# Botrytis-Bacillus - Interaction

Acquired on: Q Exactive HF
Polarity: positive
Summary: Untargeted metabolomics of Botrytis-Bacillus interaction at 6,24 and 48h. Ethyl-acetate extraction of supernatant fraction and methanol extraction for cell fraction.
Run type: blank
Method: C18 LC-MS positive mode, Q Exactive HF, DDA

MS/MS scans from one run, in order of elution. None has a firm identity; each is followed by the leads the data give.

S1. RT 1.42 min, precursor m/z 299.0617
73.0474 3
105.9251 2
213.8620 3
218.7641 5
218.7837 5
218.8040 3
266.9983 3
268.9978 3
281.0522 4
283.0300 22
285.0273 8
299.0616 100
Tentative composition C12H16N2O3PS+. This scan alone may not settle the call.

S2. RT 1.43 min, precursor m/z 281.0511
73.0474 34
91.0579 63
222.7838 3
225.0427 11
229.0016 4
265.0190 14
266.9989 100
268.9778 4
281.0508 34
Likely siloxane background ion. Confidence 0.95.

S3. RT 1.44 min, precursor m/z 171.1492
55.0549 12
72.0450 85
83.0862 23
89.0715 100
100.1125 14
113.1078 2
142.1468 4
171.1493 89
C9H19N2O+; most likely C9H18N2O as [M+H]+. No structure assigned. Confidence 0.90.
Candidates for C9H18N2O [M+H]+, with the chance of each: 3-Cyclohexyl-1,1-dimethylurea, CN(C)C(=O)NC1CCCCC1 (28%) | other (72%)
Peak formulas, by exact mass: 171.1493 precursor | 100.1125 C6H14N+ (loss of C3H5NO) | 89.0715 C3H9N2O+ (loss of C6H10) | 83.0862 C6H11+ (loss of C3H8N2O) | 72.0450 C3H6NO+ (loss of C6H13N) | 55.0549 C4H7+

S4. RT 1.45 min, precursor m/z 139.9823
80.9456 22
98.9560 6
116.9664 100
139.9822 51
Likely inorganic or metal-containing ion. Confidence 0.80.

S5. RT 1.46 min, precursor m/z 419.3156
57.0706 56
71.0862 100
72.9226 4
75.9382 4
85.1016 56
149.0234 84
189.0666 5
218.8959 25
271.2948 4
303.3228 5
C26H43O4+; most likely C26H42O4 as [M+H]+. No structure assigned. Likely class: Benzene and substituted derivatives. Confidence 0.96.
Candidates for C26H42O4 [M+H]+, with the chance of each: Diisononyl phthalate, CC(C)CCCCCCOC(=O)c1ccccc1C(=O)OCCCCCCC(C)C (30%) | Bis(3,5,5-trimethylhexyl) phthalate, CC(CCOC(=O)c1ccccc1C(=O)OCCC(C)CC(C)(C)C)CC(C)(C)C (5%) | bis(2,4-dimethylheptyl) benzene-1,2-dicarboxylate, CCCC(C)CC(C)COC(=O)c1ccccc1C(=O)OCC(C)CC(C)CCC (3%) | other (62%)
Peak formulas, by exact mass: 149.0234 C8H5O3+ | 85.1016 C6H13+ | 71.0862 C5H11+ | 57.0706 C4H9+

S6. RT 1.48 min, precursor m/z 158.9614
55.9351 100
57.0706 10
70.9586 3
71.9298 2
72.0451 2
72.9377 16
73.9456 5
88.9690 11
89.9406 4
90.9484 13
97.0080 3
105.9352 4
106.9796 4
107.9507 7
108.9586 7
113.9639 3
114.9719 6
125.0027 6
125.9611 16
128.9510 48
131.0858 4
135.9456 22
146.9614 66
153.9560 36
Likely inorganic or metal-containing ion. Confidence 0.80.

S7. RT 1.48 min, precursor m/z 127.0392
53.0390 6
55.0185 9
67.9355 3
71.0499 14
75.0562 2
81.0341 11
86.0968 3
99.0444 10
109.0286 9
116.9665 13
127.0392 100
Mass differences fit H2O to 109.0286, CO to 99.0444, CH2O2 to 81.0341, C2H2O3 to 53.0390. Fragments with one fitting formula: 109.0286 C6H5O2+, 99.0444 C5H7O2+, 81.0341 C5H5O+, 53.0390 C4H5+. No formula scored well. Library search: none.

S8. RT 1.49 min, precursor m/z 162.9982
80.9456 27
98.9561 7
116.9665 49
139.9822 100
Likely inorganic or metal-containing ion. Confidence 0.80.

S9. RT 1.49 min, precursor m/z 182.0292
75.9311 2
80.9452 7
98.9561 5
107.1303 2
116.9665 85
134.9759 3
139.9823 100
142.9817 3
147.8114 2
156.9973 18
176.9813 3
Likely inorganic or metal-containing ion. Confidence 0.80.

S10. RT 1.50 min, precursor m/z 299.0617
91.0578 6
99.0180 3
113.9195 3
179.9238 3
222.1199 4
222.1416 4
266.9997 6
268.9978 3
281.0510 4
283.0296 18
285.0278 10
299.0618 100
Likely metal adduct ion. Confidence 0.52.

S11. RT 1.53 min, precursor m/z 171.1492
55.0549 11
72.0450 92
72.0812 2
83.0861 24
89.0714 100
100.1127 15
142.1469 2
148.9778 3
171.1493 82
C9H19N2O+; most likely C9H18N2O as [M+H]+. No structure assigned. Confidence 0.90.
Candidates for C9H18N2O [M+H]+, with the chance of each: 3-Cyclohexyl-1,1-dimethylurea, CN(C)C(=O)NC1CCCCC1 (28%) | other (72%)
Peak formulas, by exact mass: 171.1493 precursor | 100.1127 C6H14N+ (loss of C3H5NO) | 89.0714 C3H9N2O+ (loss of C6H10) | 83.0861 C6H11+ (loss of C3H8N2O) | 72.0450 C3H6NO+ (loss of C6H13N) | 55.0549 C4H7+

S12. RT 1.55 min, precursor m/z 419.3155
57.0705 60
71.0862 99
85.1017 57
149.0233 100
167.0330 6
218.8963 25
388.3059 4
C26H43O4+; most likely C26H42O4 as [M+H]+. No structure assigned. Likely class: Benzene and substituted derivatives. Confidence 0.97.
Candidates for C26H42O4 [M+H]+, with the chance of each: Diisononyl phthalate, CC(C)CCCCCCOC(=O)c1ccccc1C(=O)OCCCCCCC(C)C (30%) | Bis(3,5,5-trimethylhexyl) phthalate, CC(CCOC(=O)c1ccccc1C(=O)OCCC(C)CC(C)(C)C)CC(C)(C)C (5%) | bis(2,4-dimethylheptyl) benzene-1,2-dicarboxylate, CCCC(C)CC(C)COC(=O)c1ccccc1C(=O)OCC(C)CC(C)CCC (3%) | other (62%)
Peak formulas, by exact mass: 149.0233 C8H5O3+ | 85.1017 C6H13+ | 71.0862 C5H11+ | 57.0705 C4H9+

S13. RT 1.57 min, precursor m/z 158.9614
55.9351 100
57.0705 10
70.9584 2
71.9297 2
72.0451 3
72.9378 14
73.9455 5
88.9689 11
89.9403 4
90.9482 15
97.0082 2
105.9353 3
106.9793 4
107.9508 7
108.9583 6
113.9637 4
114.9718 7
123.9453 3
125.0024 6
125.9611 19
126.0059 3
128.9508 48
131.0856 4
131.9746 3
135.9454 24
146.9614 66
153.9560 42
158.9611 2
Likely inorganic or metal-containing ion. Confidence 0.80.

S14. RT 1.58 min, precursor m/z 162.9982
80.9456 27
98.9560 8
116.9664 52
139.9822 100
Likely inorganic or metal-containing ion. Confidence 0.80.

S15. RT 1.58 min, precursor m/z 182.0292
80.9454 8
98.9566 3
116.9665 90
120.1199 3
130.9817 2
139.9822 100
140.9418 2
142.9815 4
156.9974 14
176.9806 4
Likely inorganic or metal-containing ion. Confidence 0.80.
